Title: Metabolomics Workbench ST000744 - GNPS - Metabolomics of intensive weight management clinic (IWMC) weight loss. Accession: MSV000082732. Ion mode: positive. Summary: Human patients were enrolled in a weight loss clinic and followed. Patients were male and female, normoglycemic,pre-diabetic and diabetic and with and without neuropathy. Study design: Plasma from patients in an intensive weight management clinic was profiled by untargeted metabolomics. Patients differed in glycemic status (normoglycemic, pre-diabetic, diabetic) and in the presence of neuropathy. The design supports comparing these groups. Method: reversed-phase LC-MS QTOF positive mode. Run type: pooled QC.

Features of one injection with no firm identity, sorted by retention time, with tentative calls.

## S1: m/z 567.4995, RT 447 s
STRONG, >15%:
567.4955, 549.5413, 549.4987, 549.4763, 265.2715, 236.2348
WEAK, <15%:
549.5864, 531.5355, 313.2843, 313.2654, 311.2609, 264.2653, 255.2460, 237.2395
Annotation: The ion is C35H67O5+. This scan alone may not settle the call. Much of the strong signal is not assigned to this ion.

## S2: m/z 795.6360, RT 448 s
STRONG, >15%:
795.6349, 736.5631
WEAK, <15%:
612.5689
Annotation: C44H89N2NaO6P+; most likely C44H89N2O6P as [M+Na]+. No structure assigned. Class: Sphingolipids.
Peak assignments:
795.6349 = C44H89N2NaO6P+ (precursor)
736.5631 = C41H80NNaO6P+

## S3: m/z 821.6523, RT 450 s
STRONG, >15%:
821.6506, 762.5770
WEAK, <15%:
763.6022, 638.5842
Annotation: Probably SM 41:2;O2, C46H91N2O6P, as [M+Na]+.
Peak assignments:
821.6506 = C46H91N2NaO6P+ (precursor)
762.5770 = C43H82NNaO6P+

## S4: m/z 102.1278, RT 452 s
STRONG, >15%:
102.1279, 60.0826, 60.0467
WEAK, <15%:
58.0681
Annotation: Ion formula probably C6H16N+. Much of the strong signal is not assigned to this ion.

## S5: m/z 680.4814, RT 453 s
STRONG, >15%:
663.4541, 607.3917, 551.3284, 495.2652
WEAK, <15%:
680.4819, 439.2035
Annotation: [M+NH4]+ of C42H63O4P, probably Tris(2,4-di-tert-butylphenyl)phosphate, CC(C)(C)c1ccc(OP(=O)(Oc2ccc(C(C)(C)C)cc2C(C)(C)C)Oc2ccc(C(C)(C)C)cc2C(C)(C)C)c(C(C)(C)C)c1.
Structure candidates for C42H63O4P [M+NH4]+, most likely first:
Tris(2,4-di-tert-butylphenyl)phosphate, CC(C)(C)c1ccc(OP(=O)(Oc2ccc(C(C)(C)C)cc2C(C)(C)C)Oc2ccc(C(C)(C)C)cc2C(C)(C)C)c(C(C)(C)C)c1 0.73
tris(3,5-ditert-butylphenyl) phosphate, CC(C)(C)c1cc(OP(=O)(Oc2cc(C(C)(C)C)cc(C(C)(C)C)c2)Oc2cc(C(C)(C)C)cc(C(C)(C)C)c2)cc(C(C)(C)C)c1 0.04
none of these 0.23
Peak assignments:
680.4819 = C42H67NO4P+ (precursor)
663.4541 = C42H64O4P+
607.3917 = C38H56O4P+
551.3284 = C34H48O4P+
495.2652 = C30H40O4P+
439.2035 = C26H32O4P+

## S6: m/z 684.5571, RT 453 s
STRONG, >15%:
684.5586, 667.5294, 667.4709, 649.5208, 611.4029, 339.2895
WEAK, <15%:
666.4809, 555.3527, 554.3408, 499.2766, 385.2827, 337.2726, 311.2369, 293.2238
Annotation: The ion is C43H74NO5+. Class: Glycerolipids.
Peak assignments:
684.5586 = C43H74NO5+ (precursor)
667.5294 = C43H71O5+
649.5208 = C43H69O4+
339.2895 = C21H39O3+
337.2726 = C21H37O3+
311.2369 = C22H31O+
293.2238 = C22H29+

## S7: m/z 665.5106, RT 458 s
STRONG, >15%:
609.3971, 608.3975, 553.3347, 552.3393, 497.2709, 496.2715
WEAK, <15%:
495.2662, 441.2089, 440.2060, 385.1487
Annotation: The ion is C41H70NaO5+. This ion alone may not settle the call.

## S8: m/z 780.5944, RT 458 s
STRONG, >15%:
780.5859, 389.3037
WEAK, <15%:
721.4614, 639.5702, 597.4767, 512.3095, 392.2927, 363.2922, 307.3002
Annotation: A weak lead: PE O-40:5, C45H82NO7P, [M+H]+.
Peak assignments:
780.5859 = C45H83NO7P+ (precursor)
639.5702 = C43H75O3+
512.3095 = C27H47NO6P+
389.3037 = C25H41O3+
307.3002 = C21H39O+

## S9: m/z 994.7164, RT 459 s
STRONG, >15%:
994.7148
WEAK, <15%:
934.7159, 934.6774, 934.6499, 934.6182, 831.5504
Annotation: The ion is C54H101NNaO13+. This ion alone may not settle the call.

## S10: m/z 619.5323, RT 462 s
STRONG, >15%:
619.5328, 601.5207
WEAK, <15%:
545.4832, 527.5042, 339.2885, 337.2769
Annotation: Ion formula probably C39H71O5+.
Peak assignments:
619.5328 = C39H71O5+ (precursor)
601.5207 = C39H69O4+
527.5042 = C33H67O4+
339.2885 = C21H39O3+

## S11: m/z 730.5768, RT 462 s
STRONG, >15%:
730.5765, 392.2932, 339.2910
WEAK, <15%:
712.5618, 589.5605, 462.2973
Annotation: A weak lead: PE O-36:2, C41H80NO7P, [M+H]+.
Peak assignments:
730.5765 = C41H81NO7P+ (precursor)
462.2973 = C23H45NO6P+

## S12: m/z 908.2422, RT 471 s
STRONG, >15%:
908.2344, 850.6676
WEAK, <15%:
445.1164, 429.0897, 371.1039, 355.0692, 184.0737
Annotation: Likely siloxane background ion. This scan alone may not settle the call.

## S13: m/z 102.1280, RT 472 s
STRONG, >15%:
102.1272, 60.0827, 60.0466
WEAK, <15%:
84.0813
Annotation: Ion formula probably C6H16N+. Much of the strong signal is not assigned to this ion.

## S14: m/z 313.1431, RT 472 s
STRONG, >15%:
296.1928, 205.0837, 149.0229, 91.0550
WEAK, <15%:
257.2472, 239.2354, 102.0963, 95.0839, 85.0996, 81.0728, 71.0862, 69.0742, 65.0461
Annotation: Likely Benzyl butyl phthalate, CCCCOC(=O)c1ccccc1C(=O)OCc1ccccc1 or a close isomer (C19H20O4, [M+H]+). Class: Benzene and substituted derivatives. This scan alone may not settle the call.
Structure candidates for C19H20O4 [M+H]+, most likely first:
Benzyl butyl phthalate, CCCCOC(=O)c1ccccc1C(=O)OCc1ccccc1 0.82
none of these 0.18
Peak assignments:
149.0229 = C8H5O3+
91.0550 = C7H7+
71.0862 = C5H11+

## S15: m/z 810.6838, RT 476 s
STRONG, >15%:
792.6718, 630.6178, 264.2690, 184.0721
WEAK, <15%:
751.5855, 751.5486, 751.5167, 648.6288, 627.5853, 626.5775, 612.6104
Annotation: Neutral losses: H2O to 792.6718, C6H12O6 to 630.6178.
